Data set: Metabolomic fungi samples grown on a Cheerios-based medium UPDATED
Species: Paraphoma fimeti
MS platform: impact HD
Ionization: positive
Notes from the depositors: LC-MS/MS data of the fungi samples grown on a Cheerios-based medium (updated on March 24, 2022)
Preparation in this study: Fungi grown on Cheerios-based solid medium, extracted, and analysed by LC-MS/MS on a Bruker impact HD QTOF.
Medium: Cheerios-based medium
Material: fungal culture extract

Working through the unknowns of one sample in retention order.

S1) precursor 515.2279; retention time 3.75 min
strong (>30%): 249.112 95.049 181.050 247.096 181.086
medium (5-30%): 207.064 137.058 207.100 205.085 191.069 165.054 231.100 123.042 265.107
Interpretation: Ion formula probably C28H35O9+.
Assigned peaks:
m/z 95.049 C6H7O+
m/z 165.054 C9H9O3+
m/z 181.050 C9H9O4+
m/z 181.086 C10H13O3+
m/z 191.069 C11H11O3+
m/z 205.085 C12H13O3+
m/z 207.064 C11H11O4+
m/z 207.100 C12H15O3+
m/z 231.100 C14H15O3+
m/z 247.096 C14H15O4+
m/z 249.112 C14H17O4+
m/z 265.107 C14H17O5+
Possible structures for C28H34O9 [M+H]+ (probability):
CC=CC=CC(O)=C1C(=O)C(C)=C(O)C2(C)OC3(O)C(C)(O)C(=O)C(C(=O)CCC=CC)=C(O)C3(C)C12, p=0.14
none of these, p=0.86

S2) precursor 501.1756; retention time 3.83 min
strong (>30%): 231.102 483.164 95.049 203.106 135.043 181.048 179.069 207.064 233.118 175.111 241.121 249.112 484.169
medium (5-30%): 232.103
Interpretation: Ion formula probably C26H29O10+.
Assigned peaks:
m/z 95.049 C6H7O+
m/z 135.043 C8H7O2+
m/z 175.111 C12H15O+
m/z 179.069 C10H11O3+
m/z 181.048 C9H9O4+
m/z 203.106 C13H15O2+
m/z 207.064 C11H11O4+
m/z 231.102 C14H15O3+
m/z 233.118 C14H17O3+
m/z 241.121 C16H17O2+
m/z 249.112 C14H17O4+
m/z 483.164 C26H27O9+ loss of H2O

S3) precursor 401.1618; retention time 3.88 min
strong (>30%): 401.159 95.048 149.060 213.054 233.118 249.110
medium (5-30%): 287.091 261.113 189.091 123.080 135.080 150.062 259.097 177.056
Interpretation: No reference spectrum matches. No formula scored well.

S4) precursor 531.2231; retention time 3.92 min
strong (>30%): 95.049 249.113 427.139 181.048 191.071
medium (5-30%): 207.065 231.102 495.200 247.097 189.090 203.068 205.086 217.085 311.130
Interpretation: Likely formula C28H34O10 ([M+H]+, ion C28H35O10+).
Assigned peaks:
m/z 95.049 C6H7O+
m/z 181.048 C9H9O4+
m/z 189.090 C12H13O2+
m/z 191.071 C11H11O3+
m/z 203.068 C12H11O3+
m/z 205.086 C12H13O3+
m/z 207.065 C11H11O4+
m/z 217.085 C13H13O3+
m/z 231.102 C14H15O3+
m/z 247.097 C14H15O4+
m/z 249.113 C14H17O4+
m/z 311.130 C12H23O9+
m/z 427.139 C23H23O8+ loss of C5H12O2
m/z 495.200 C28H31O8+ loss of 2 H2O

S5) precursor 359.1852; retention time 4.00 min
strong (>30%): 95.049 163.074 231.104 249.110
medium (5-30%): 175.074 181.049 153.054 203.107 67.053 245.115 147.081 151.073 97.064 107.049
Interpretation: Likely formula C21H26O5 ([M+H]+, ion C21H27O5+).
Assigned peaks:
m/z 67.053 C5H7+
m/z 95.049 C6H7O+
m/z 97.064 C6H9O+
m/z 107.049 C7H7O+
m/z 147.081 C10H11O+
m/z 153.054 C8H9O3+
m/z 163.074 C10H11O2+ loss of C11H16O3
m/z 175.074 C11H11O2+ loss of C10H16O3
m/z 181.049 C9H9O4+ loss of C12H18O
m/z 203.107 C13H15O2+ loss of C8H12O3
m/z 245.115 C15H17O3+ loss of C6H10O2
m/z 249.110 C14H17O4+ loss of C7H10O

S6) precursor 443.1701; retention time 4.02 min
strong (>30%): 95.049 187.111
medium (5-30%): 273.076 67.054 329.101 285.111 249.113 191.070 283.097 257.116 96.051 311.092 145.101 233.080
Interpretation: Ion formula probably C24H27O8+.
Assigned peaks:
m/z 67.054 C5H7+
m/z 95.049 C6H7O+
m/z 145.101 C11H13+
m/z 187.111 C13H15O+
m/z 191.070 C11H11O3+
m/z 233.080 C13H13O4+
m/z 257.116 C16H17O3+ loss of C8H10O5
m/z 273.076 C15H13O5+ loss of C9H14O3
m/z 283.097 C17H15O4+ loss of C7H12O4
m/z 285.111 C17H17O4+ loss of C7H10O4
m/z 311.092 C18H15O5+ loss of C6H12O3
m/z 329.101 C18H17O6+ loss of C6H10O2

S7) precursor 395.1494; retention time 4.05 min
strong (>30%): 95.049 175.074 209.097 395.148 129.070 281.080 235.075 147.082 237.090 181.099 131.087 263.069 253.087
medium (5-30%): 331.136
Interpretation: Ion formula probably C23H23O6+.
Assigned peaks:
m/z 95.049 C6H7O+
m/z 129.070 C10H9+
m/z 175.074 C11H11O2+
m/z 181.099 C14H13+
m/z 209.097 C15H13O+ loss of C8H10O5
m/z 235.075 C16H11O2+ loss of C7H12O4
m/z 237.090 C16H13O2+ loss of C7H10O4
m/z 253.087 C16H13O3+ loss of C7H10O3
m/z 263.069 C17H11O3+ loss of C6H12O3
m/z 281.080 C17H13O4+ loss of C6H10O2
m/z 395.148 C23H23O6+ precursor

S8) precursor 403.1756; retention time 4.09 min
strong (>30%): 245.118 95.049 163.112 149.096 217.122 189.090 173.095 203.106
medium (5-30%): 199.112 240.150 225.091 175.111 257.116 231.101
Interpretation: Likely formula C22H26O7 ([M+H]+, ion C22H27O7+).
Assigned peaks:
m/z 95.049 C6H7O+
m/z 149.096 C10H13O+
m/z 163.112 C11H15O+
m/z 173.095 C12H13O+
m/z 175.111 C12H15O+
m/z 189.090 C12H13O2+
m/z 199.112 C14H15O+
m/z 203.106 C13H15O2+
m/z 217.122 C14H17O2+ loss of C8H10O5
m/z 225.091 C15H13O2+ loss of C7H14O5
m/z 231.101 C14H15O3+ loss of C8H12O4
m/z 240.150 C17H20O+•
m/z 245.118 C15H17O3+ loss of C7H10O4
m/z 257.116 C16H17O3+ loss of C6H10O4

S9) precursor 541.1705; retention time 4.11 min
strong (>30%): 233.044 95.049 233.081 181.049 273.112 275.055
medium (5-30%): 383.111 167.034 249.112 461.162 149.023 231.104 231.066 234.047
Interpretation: Ion formula probably C28H29O11+.
Assigned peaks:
m/z 95.049 C6H7O+
m/z 149.023 C8H5O3+
m/z 167.034 C8H7O4+
m/z 181.049 C9H9O4+
m/z 231.066 C13H11O4+
m/z 233.044 C12H9O5+
m/z 233.081 C13H13O4+
m/z 249.112 C14H17O4+
m/z 273.112 C16H17O4+
m/z 275.055 C14H11O6+
m/z 383.111 C21H19O7+ loss of C7H10O4

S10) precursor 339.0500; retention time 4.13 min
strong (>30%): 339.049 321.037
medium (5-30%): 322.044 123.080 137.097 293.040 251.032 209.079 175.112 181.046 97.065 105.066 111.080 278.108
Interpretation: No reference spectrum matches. No formula scored well. Neutral losses: H2O to 321.037. Low-mass fragments fit 137.097 C9H13O+.

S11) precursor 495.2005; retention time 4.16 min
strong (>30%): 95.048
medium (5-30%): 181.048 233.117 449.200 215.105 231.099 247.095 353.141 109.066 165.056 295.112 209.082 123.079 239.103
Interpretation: Ion formula probably C28H31O8+.
Assigned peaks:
m/z 95.048 C6H7O+
m/z 109.066 C7H9O+
m/z 181.048 C9H9O4+
m/z 209.082 C11H13O4+
m/z 215.105 C14H15O2+
m/z 231.099 C14H15O3+
m/z 233.117 C14H17O3+
m/z 247.095 C14H15O4+

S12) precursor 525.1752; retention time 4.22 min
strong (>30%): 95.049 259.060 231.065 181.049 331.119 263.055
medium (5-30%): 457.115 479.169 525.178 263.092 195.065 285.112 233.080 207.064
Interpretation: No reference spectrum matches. Formula candidates: C28H29O10+ (93% of fragment height); C20H33N2O12S+ (100% of fragment height). If C28H29O10+: fragments: 479.169 C27H27O8+, 457.115 C23H21O10+, 331.119 C18H19O6+, 285.112 C17H17O4+, 263.092 C14H15O5+, 263.055 C13H11O6+, 259.060 C14H11O5+, 233.080 C13H13O4+, 231.065 C13H11O4+, 207.064 C11H11O4+, 195.065 C10H11O4+, 181.049 C9H9O4+, 95.049 C6H7O+. Neutral losses: CH2O2 to 479.169.

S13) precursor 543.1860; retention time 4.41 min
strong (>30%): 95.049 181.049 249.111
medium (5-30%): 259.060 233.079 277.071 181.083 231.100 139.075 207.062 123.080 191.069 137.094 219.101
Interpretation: Ion formula probably C28H31O11+.
Assigned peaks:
m/z 95.049 C6H7O+
m/z 139.075 C8H11O2+
m/z 181.049 C9H9O4+
m/z 191.069 C11H11O3+
m/z 219.101 C13H15O3+
m/z 231.100 C14H15O3+
m/z 233.079 C13H13O4+
m/z 249.111 C14H17O4+
m/z 259.060 C14H11O5+
m/z 277.071 C14H13O6+

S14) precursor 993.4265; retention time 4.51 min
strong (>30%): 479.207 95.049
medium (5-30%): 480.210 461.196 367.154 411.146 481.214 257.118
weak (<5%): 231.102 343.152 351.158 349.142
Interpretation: Ion formula probably C56H65O16+. This scan alone may not settle the call.
Assigned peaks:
m/z 95.049 C6H7O+
m/z 231.102 C14H15O3+
m/z 257.118 C16H17O3+
m/z 343.152 C20H23O5+
m/z 349.142 C22H21O4+
m/z 351.158 C22H23O4+
m/z 367.154 C22H23O5+
m/z 411.146 C16H27O12+
m/z 461.196 C28H29O6+

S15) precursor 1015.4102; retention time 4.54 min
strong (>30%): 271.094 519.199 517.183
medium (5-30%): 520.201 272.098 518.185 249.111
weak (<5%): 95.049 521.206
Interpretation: Ion formula probably C56H64NaO16+. Another ion of the same compound would help confirm this.
Assigned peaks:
m/z 95.049 C6H7O+
m/z 249.111 C14H17O4+

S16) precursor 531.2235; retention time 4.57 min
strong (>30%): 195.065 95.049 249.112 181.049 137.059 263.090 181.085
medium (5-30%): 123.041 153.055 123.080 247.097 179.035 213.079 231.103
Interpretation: Ion formula probably C28H35O10+.
Assigned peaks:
m/z 95.049 C6H7O+
m/z 153.055 C8H9O3+
m/z 181.049 C9H9O4+
m/z 181.085 C10H13O3+
m/z 195.065 C10H11O4+
m/z 231.103 C14H15O3+
m/z 247.097 C14H15O4+
m/z 249.112 C14H17O4+
m/z 263.090 C14H15O5+

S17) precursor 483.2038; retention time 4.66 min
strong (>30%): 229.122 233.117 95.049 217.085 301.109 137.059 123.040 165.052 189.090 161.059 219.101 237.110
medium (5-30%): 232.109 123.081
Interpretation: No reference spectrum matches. No formula scored well.

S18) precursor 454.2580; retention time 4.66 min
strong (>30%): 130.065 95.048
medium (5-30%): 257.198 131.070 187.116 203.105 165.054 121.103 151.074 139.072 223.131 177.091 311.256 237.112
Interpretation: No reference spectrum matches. No formula scored well. Low-mass fragments fit 130.065 C9H8N+. Commonly read as 130.065 (indole methylene), though other structures fit.

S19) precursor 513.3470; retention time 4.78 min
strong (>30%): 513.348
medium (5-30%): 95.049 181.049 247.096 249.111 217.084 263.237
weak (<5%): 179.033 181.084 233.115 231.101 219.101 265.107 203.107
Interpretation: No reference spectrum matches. Formula candidates: C25H55O6P2+ (93% of fragment height).

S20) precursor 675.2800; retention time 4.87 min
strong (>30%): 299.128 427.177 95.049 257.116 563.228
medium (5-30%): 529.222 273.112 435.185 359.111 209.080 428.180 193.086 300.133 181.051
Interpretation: Likely formula C38H42O11 ([M+H]+, ion C38H43O11+).
Assigned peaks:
m/z 95.049 C6H7O+
m/z 193.086 C11H13O3+
m/z 209.080 C11H13O4+
m/z 257.116 C16H17O3+
m/z 273.112 C16H17O4+
m/z 299.128 C18H19O4+
m/z 359.111 C19H19O7+
m/z 435.185 C19H31O11+
m/z 529.222 C32H33O7+ loss of C6H10O4
m/z 563.228 C32H35O9+ loss of C6H8O2

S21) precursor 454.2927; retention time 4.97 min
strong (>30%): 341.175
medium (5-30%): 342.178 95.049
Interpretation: Composition C21H45NO7P+; not identified further. This scan alone may not settle the call.

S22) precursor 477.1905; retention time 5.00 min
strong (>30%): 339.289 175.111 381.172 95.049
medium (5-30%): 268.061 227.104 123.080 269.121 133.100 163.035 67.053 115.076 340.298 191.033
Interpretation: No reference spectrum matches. No formula scored well. Low-mass fragments fit 133.100 C10H13+, 115.076 C6H11O2+.

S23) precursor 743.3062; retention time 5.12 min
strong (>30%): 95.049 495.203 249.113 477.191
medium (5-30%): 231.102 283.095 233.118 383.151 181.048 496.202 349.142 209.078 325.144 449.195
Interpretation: Ion formula probably C42H47O12+.
Assigned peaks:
m/z 95.049 C6H7O+
m/z 181.048 C9H9O4+
m/z 231.102 C14H15O3+
m/z 233.118 C14H17O3+
m/z 249.113 C14H17O4+
m/z 283.095 C17H15O4+
m/z 325.144 C20H21O4+
m/z 349.142 C22H21O4+
m/z 383.151 C15H27O11+
m/z 449.195 C27H29O6+
m/z 477.191 C28H29O7+
m/z 495.203 C28H31O8+

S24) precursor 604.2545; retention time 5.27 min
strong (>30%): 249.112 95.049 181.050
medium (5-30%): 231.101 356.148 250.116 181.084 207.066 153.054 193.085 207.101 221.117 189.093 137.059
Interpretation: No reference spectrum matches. Formula candidates: C29H43NNaO9S+ (97% of fragment height).

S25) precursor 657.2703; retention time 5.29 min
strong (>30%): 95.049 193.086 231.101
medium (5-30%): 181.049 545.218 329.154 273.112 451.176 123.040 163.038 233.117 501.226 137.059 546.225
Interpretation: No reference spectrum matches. Formula candidates: C26H45N2O17+ (100% of fragment height).

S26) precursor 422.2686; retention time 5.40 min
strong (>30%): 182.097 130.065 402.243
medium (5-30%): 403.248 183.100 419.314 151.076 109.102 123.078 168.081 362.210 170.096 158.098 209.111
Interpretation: Likely formula C27H35NO3 ([M+H]+, ion C27H36NO3+).
Assigned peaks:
m/z 109.102 C8H13+
m/z 130.065 C9H8N+
m/z 151.076 C9H11O2+
m/z 168.081 C12H10N+
m/z 170.096 C12H12N+
m/z 182.097 C13H12N+
m/z 362.210 C24H28NO2+ loss of C3H8O
Possible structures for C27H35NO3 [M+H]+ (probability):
CC(C)(O)C1CC2OC23C(CCC2(C)C3CCC3Cc4c([nH]c5ccccc45)C32C)O1, p=0.31
beta-PC-M6, CC(C)(O)C1OC2CCC3(C)C(CCC4Cc5c([nH]c6ccccc56)C43C)C2=CC1O, p=0.10
CC1(C)OC23CCC4(C)C(O)(CCC5Cc6c([nH]c7ccccc67)C54C)C2CCC1O3, p=0.06
CC1C(C(C)(C)O)OC2CCC3(C)C(CC4Cc5c([nH]c6ccccc56)C43C)C23OC13, p=0.05
none of these, p=0.48

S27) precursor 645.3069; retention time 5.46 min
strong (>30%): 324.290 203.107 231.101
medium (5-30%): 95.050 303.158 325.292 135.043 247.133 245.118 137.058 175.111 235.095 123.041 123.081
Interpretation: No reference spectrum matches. No formula scored well. Low-mass fragments fit 95.050 C6H7O+.

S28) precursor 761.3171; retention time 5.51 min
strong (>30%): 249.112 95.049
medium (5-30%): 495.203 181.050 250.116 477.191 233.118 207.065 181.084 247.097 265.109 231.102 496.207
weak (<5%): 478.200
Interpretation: Likely formula C42H48O13 ([M+H]+, ion C42H49O13+). This scan alone may not settle the call.
Assigned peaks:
m/z 95.049 C6H7O+
m/z 181.050 C9H9O4+
m/z 181.084 C10H13O3+
m/z 207.065 C11H11O4+
m/z 231.102 C14H15O3+
m/z 233.118 C14H17O3+
m/z 247.097 C14H15O4+
m/z 249.112 C14H17O4+

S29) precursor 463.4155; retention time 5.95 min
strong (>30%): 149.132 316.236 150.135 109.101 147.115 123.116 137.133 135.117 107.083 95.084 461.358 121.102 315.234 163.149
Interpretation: Ion formula probably C30H55O3+.
